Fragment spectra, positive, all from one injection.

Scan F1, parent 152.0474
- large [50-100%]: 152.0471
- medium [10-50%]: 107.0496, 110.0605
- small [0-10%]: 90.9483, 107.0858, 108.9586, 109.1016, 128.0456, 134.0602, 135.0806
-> Fragments with one fitting formula: 107.0496 C7H7O+. Eluted at 7.1 min.

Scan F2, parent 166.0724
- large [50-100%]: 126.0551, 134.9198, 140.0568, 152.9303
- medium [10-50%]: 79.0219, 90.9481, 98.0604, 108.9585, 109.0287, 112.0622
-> Ion C6H8N5O+, likely [M+H]+ of C6H7N5O; structure open. Some main peaks are unassigned, so the spectrum may be mixed. Eluted at 7.2 min.

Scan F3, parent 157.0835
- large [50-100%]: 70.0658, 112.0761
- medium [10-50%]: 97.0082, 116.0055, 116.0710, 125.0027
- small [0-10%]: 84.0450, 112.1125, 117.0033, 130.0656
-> Fragments with one fitting formula: 116.0710 C5H10NO2+, 112.0761 C6H10NO+, 84.0450 C4H6NO+. Eluted at 7.4 min.

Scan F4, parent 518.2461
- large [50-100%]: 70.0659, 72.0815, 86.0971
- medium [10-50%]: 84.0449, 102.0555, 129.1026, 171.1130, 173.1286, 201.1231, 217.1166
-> Ion C21H36N5O10+, likely [M+H]+ of C21H35N5O10; structure open. Confidence 0.71. Eluted at 7.5 min.
Fragment ions: 70.0659 C4H8N+ | 72.0815 C4H10N+ | 84.0449 C4H6NO+ | 86.0971 C5H12N+ | 102.0555 C4H8NO2+ | 129.1026 C6H13N2O+ | 171.1130 C8H15N2O2+ | 173.1286 C8H17N2O2+ | 201.1231 C9H17N2O3+

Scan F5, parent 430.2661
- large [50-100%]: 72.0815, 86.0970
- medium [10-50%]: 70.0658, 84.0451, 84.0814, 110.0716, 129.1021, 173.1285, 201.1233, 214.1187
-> Ion formula probably C19H36N5O6+. Confidence 0.78. Eluted at 7.5 min.
Fragment ions: 70.0658 C4H8N+ | 72.0815 C4H10N+ | 84.0451 C4H6NO+ | 84.0814 C5H10N+ | 86.0970 C5H12N+ | 110.0716 C5H8N3+ | 129.1021 C6H13N2O+ | 173.1285 C8H17N2O2+ | 201.1233 C9H17N2O3+ | 214.1187 C9H16N3O3+

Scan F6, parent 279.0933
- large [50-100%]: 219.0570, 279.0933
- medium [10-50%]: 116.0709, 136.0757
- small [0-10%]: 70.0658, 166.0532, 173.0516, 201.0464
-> Fragments with one fitting formula: 136.0757 C8H10NO+. Commonly read as 136.0757 (tyrosine immonium), though other structures fit. Eluted at 7.1 min.

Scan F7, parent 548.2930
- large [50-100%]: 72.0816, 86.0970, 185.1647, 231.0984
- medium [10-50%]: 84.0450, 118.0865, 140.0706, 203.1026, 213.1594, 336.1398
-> Fragments with one fitting formula: 140.0706 C7H10NO2+, 118.0865 C5H12NO2+, 86.0970 C5H12N+, 84.0450 C4H6NO+. Commonly read as 86.0970 (leucine or isoleucine immonium), 84.0450 (glutamate or glutamine fragment), though other structures fit. Eluted at 7.3 min.

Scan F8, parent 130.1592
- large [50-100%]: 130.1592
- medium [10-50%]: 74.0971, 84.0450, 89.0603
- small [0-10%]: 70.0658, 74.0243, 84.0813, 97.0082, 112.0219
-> The ion is C8H20N+. Eluted at 7.4 min.

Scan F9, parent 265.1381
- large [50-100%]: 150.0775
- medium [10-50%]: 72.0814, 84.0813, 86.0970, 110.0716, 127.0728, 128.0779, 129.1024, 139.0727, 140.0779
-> Tentatively Nc1nc(N)nc(NCNc2nc(N)nc(N)n2)n1 or a related isomer (C7H12N12, [M+H]+). Confidence 0.51. Eluted at 7.3 min.
Chance of each structure for C7H12N12 [M+H]+: Nc1nc(N)nc(NCNc2nc(N)nc(N)n2)n1, p=0.44 | other, p=0.56

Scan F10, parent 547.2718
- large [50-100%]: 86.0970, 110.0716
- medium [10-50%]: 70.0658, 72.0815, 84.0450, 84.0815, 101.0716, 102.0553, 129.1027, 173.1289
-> Fragments with one fitting formula: 173.1289 C8H17N2O2+, 129.1027 C6H13N2O+, 110.0716 C5H8N3+, 102.0553 C4H8NO2+, 101.0716 C4H9N2O+, 86.0970 C5H12N+, 84.0450 C4H6NO+. Commonly read as 110.0716 (histidine immonium), 86.0970 (leucine or isoleucine immonium), 84.0450 (glutamate or glutamine fragment), though other structures fit. Eluted at 7.5 min.

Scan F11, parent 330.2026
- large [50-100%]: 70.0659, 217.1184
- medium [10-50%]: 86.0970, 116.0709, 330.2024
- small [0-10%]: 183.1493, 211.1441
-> Tentatively Ile-Pro-Thr, CCC(C)C(N)C(=O)N1CCCC1C(=O)NC(C(=O)O)C(C)O or a related isomer (C15H27N3O5, [M+H]+). Confidence 0.62. Eluted at 7.4 min.
Chance of each structure for C15H27N3O5 [M+H]+: Ile-Pro-Thr, CCC(C)C(N)C(=O)N1CCCC1C(=O)NC(C(=O)O)C(C)O, p=0.62 | Leu-Pro-Thr, CC(C)CC(N)C(=O)N1CCCC1C(=O)NC(C(=O)O)C(C)O, p=0.12 | other, p=0.26
Fragment ions: 70.0659 C4H8N+ | 86.0970 C5H12N+ | 116.0709 C5H10NO2+ | 183.1493 C10H19N2O+ | 211.1441 C11H19N2O2+ | 217.1184 C9H17N2O4+ | 330.2024 precursor

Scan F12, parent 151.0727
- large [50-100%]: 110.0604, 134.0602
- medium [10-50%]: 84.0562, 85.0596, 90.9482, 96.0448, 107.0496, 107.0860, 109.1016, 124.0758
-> Fragments with one fitting formula: 110.0604 C6H8NO+, 107.0496 C7H7O+, 96.0448 C5H6NO+, 84.0562 C3H6N3+. Eluted at 7.2 min.

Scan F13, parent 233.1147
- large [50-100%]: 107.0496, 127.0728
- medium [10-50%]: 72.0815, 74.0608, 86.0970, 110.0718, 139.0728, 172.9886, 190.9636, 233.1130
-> Candidate ion formulas, none certain: C10H13N6O+ (score 0.21, explains 45%). Fragments with one fitting formula: 110.0718 C5H8N3+, 107.0496 C7H7O+, 86.0970 C5H12N+. Commonly read as 86.0970 (leucine or isoleucine immonium), though other structures fit. Eluted at 7.3 min.

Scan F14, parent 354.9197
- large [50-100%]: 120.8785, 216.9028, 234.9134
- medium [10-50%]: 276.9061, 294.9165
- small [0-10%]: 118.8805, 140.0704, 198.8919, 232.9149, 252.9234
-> Likely inorganic or metal-containing ion. Confidence 0.80. Eluted at 7.1 min.

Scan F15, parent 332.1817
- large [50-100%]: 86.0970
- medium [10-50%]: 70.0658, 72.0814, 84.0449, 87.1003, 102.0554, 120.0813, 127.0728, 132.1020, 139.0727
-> Ion formula probably C14H26N3O6+. Confidence 0.59. Eluted at 7.3 min.
Chance of each structure for C14H25N3O6 [M+H]+: Glu-Ala-Ile, CCC(C)C(NC(=O)C(C)NC(=O)C(N)CCC(=O)O)C(=O)O, p=0.08 | Ala-Glu-Ile, CCC(C)C(NC(=O)C(CCC(=O)O)NC(=O)C(C)N)C(=O)O, p=0.07 | Glu-Ala-Leu, CC(C)CC(NC(=O)C(C)NC(=O)C(N)CCC(=O)O)C(=O)O, p=0.06 | other, p=0.79
Fragment ions: 70.0658 C4H8N+ | 72.0814 C4H10N+ | 84.0449 C4H6NO+ | 86.0970 C5H12N+ | 102.0554 C4H8NO2+ | 120.0813 C8H10N+ | 132.1020 C6H14NO2+

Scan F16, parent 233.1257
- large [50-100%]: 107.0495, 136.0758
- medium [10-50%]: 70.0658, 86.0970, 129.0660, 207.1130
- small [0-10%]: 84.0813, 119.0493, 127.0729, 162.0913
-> Fragments with one fitting formula: 136.0758 C8H10NO+, 129.0660 C5H9N2O2+, 107.0495 C7H7O+, 86.0970 C5H12N+, 84.0813 C5H10N+. Commonly read as 136.0758 (tyrosine immonium), 86.0970 (leucine or isoleucine immonium), though other structures fit. Eluted at 7.4 min.

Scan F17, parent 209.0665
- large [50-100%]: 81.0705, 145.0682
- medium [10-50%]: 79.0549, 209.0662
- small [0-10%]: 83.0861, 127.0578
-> Ion C8H17O2S2+, likely [M+H]+ of C8H16O2S2; structure open. Confidence 0.74. Eluted at 7.3 min.
Fragment ions: 79.0549 C6H7+ | 81.0705 C6H9+ | 83.0861 C6H11+ | 127.0578 C7H11S+ | 145.0682 C7H13OS+ | 209.0662 precursor

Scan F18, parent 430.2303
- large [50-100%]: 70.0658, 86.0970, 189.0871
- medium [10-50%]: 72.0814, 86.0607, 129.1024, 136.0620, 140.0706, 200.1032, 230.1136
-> Fragments with one fitting formula: 140.0706 C7H10NO2+, 136.0620 C5H6N5+, 129.1024 C6H13N2O+, 86.0970 C5H12N+, 86.0607 C4H8NO+, 72.0814 C4H10N+. Commonly read as 136.0620 (protonated adenine), 86.0970 (leucine or isoleucine immonium), though other structures fit. Eluted at 7.3 min.

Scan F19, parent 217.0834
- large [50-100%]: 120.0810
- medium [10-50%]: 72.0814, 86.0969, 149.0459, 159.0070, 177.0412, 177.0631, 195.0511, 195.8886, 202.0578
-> Fragments with one fitting formula: 149.0459 C6H5N4O+, 86.0969 C5H12N+, 72.0814 C4H10N+. Commonly read as 86.0969 (leucine or isoleucine immonium), though other structures fit. Eluted at 7.3 min.

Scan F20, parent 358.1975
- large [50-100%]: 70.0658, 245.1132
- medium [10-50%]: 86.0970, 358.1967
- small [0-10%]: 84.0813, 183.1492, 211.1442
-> Tentatively Ile-Pro-Glu, CCC(C)C(N)C(=O)N1CCCC1C(=O)NC(CCC(=O)O)C(=O)O or a related isomer (C16H27N3O6, [M+H]+). Confidence 0.53. Eluted at 7.3 min.
Chance of each structure for C16H27N3O6 [M+H]+: Ile-Pro-Glu, CCC(C)C(N)C(=O)N1CCCC1C(=O)NC(CCC(=O)O)C(=O)O, p=0.13 | Leu-Pro-Glu, CC(C)CC(N)C(=O)N1CCCC1C(=O)NC(CCC(=O)O)C(=O)O, p=0.10 | other, p=0.77
Fragment ions: 70.0658 C4H8N+ | 84.0813 C5H10N+ | 86.0970 C5H12N+ | 183.1492 C10H19N2O+ | 211.1442 C11H19N2O2+ | 245.1132 C10H17N2O5+ | 358.1967 precursor

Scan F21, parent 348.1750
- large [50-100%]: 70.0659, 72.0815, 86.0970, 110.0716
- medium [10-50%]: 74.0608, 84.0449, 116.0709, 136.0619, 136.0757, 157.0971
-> Fragments with one fitting formula: 157.0971 C7H13N2O2+, 136.0757 C8H10NO+, 136.0619 C5H6N5+, 116.0709 C5H10NO2+, 110.0716 C5H8N3+, 86.0970 C5H12N+, 84.0449 C4H6NO+. Commonly read as 136.0757 (tyrosine immonium), 136.0619 (protonated adenine), 110.0716 (histidine immonium), though other structures fit. Eluted at 7.3 min.

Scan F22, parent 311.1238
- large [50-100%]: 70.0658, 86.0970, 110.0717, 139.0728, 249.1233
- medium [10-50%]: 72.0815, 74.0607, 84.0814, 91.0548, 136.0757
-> Ion formula probably C14H19N2O6+. The call may need more than this one scan. Confidence 0.62. Eluted at 7.5 min.
Chance of each structure for C14H18N2O6 [M+H]+: tyrosylglutamic acid, NC(Cc1ccc(O)cc1)C(=O)NC(CCC(=O)O)C(=O)O, p=0.21 | Glutamyltyrosine, NC(CCC(=O)NC(Cc1ccc(O)cc1)C(=O)O)C(=O)O, p=0.07 | alpha-Glutamyl-Tyrosine, NC(CCC(=O)O)C(=O)NC(Cc1ccc(O)cc1)C(=O)O, p=0.03 | other, p=0.69
Fragment ions: 70.0658 C4H8N+ | 72.0815 C4H10N+ | 74.0607 C3H8NO+ | 84.0814 C5H10N+ | 86.0970 C5H12N+ | 91.0548 C7H7+ | 136.0757 C8H10NO+ | 249.1233 C13H17N2O3+

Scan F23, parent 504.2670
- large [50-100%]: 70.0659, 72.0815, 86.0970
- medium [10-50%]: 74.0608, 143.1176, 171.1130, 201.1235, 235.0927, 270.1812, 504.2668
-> Ion formula probably C21H38N5O9+. Confidence 0.59. Eluted at 7.4 min.
Fragment ions: 70.0659 C4H8N+ | 72.0815 C4H10N+ | 74.0608 C3H8NO+ | 86.0970 C5H12N+ | 143.1176 C7H15N2O+ | 171.1130 C8H15N2O2+ | 201.1235 C9H17N2O3+ | 235.0927 C8H15N2O6+ | 270.1812 C13H24N3O3+ | 504.2668 precursor

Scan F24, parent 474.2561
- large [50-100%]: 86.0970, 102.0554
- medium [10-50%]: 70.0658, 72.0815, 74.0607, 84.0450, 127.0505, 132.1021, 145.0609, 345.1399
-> Ion formula probably C20H36N5O8+. The call may need more than this one scan. Confidence 0.78. Eluted at 7.5 min.
Fragment ions: 70.0658 C4H8N+ | 72.0815 C4H10N+ | 74.0607 C3H8NO+ | 84.0450 C4H6NO+ | 86.0970 C5H12N+ | 102.0554 C4H8NO2+ | 127.0505 C5H7N2O2+ | 132.1021 C6H14NO2+ | 145.0609 C5H9N2O3+

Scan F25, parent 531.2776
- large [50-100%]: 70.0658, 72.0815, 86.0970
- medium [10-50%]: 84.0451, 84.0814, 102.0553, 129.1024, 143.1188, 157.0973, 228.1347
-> Fragments with one fitting formula: 157.0973 C7H13N2O2+, 129.1024 C6H13N2O+, 102.0553 C4H8NO2+, 86.0970 C5H12N+, 84.0814 C5H10N+. Commonly read as 86.0970 (leucine or isoleucine immonium), 84.0814 (lysine or pipecolate immonium), though other structures fit. Eluted at 7.5 min.

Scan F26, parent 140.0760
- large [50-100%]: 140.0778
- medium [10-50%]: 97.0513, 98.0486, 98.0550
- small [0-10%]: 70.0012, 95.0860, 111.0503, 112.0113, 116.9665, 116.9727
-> Unknown. Eluted at 7.1 min.

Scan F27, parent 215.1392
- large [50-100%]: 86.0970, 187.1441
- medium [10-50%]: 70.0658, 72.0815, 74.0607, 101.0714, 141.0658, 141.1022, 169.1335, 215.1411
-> Ion C10H19N2O3+, likely [M+H]+ of C10H18N2O3; structure open. Confidence 0.71. Eluted at 7.4 min.
Chance of each structure: Thr-Ile, CCC(C)C(NC(=O)C(N)C(C)O)C(=O)O as [M+H-H2O]+, p=0.13 | CC(C)CC1NC(=O)C(C(C)O)NC1=O as [M+H]+, p=0.09 | 3-butan-2-yl-6-(1-hydroxyethyl)piperazine-2,5-dione, CCC(C)C1NC(=O)C(C(C)O)NC1=O as [M+H]+ (in silico), p=0.07 | other, p=0.71
Fragment ions: 70.0658 C4H8N+ | 72.0815 C4H10N+ | 74.0607 C3H8NO+ | 86.0970 C5H12N+ | 101.0714 C4H9N2O+ | 141.0658 C6H9N2O2+ | 141.1022 C7H13N2O+ | 169.1335 C9H17N2O+ | 187.1441 C9H19N2O2+ | 215.1411 precursor

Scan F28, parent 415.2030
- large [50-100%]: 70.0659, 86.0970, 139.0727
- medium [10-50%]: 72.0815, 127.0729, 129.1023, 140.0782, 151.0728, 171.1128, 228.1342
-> Fragments with one fitting formula: 171.1128 C8H15N2O2+, 129.1023 C6H13N2O+, 86.0970 C5H12N+. Commonly read as 86.0970 (leucine or isoleucine immonium), though other structures fit. Eluted at 7.5 min.

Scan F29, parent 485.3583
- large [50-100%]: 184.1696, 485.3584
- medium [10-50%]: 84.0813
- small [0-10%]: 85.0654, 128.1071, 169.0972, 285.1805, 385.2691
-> Ion formula probably C26H49N2O6+. Confidence 0.50. Eluted at 7.2 min.
Chance of each structure for C26H48N2O6 [M+H]+: CC1(C)CC(O)CC(C)(C)N1CCOC(=O)CCC(=O)OCCN1C(C)(C)CC(O)CC1(C)C (in silico), p=0.16 | other, p=0.84
Fragment ions: 84.0813 C5H10N+ | 85.0654 C5H9O+ | 128.1071 C7H14NO+ | 169.0972 C8H13N2O2+ | 184.1696 C11H22NO+ | 485.3584 precursor

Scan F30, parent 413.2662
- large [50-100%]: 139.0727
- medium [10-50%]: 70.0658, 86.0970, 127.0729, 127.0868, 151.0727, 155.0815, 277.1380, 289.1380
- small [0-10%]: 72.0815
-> Fragments with one fitting formula: 155.0815 C7H11N2O2+, 127.0868 C6H11N2O+, 86.0970 C5H12N+. Eluted at 7.5 min.

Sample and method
The study covers: Fungi, Bacteria, Eukaryota
Preparation in this study: Sediment extracts analysed by UHPLC coupled to Q Exactive Orbitrap mass spectrometer.
Study design: Ocean sediments from the Arctic and the Gulf of Maine were profiled by untargeted metabolomics. The runs are single environmental samples with no treatment groups.
Method: UHPLC Q Exactive Orbitrap
Material: ocean sediment
Dataset: Ocean Sediments
MassIVE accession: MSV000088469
